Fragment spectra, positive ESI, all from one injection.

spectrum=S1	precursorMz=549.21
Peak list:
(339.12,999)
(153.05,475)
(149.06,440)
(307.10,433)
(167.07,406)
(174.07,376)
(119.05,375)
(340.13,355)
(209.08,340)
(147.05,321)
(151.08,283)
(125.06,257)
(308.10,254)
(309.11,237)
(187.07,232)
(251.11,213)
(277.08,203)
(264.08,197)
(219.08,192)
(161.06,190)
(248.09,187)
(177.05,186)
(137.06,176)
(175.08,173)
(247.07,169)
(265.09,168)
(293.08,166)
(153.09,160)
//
Ion formula probably C31H33O9+. RT 2.7 min.

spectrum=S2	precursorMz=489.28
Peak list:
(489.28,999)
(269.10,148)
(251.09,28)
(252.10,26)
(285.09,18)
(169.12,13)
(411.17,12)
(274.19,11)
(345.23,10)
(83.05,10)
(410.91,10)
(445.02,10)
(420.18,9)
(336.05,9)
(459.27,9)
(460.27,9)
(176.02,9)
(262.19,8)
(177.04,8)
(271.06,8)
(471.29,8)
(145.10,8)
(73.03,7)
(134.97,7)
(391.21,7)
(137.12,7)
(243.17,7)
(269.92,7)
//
Ion formula probably C26H42NaO7+. RT 3.9 min.

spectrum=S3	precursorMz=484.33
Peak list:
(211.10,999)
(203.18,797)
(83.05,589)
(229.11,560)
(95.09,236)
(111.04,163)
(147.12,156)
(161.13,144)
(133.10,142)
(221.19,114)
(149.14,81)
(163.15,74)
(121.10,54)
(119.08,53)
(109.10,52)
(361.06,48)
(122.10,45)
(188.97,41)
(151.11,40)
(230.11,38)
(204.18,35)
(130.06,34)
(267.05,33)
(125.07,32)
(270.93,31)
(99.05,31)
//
C26H46NO7+; most likely C26H42O7 as [M+NH4]+. No structure assigned. RT 3.9 min.
Candidates for C26H42O7 [M+NH4]+, with the chance of each: CC=C(C)C(=O)OC1C(OC2(C)CCC(O)C3(C)CC=C(C(C)C)CC23)OC(C)C(O)C1O (0.14) | none of these (0.86)

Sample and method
Instrument: Maxis II HD Bruker q-TOF
Study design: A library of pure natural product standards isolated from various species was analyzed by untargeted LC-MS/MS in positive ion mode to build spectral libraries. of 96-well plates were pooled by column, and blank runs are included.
Run type: standard
Study: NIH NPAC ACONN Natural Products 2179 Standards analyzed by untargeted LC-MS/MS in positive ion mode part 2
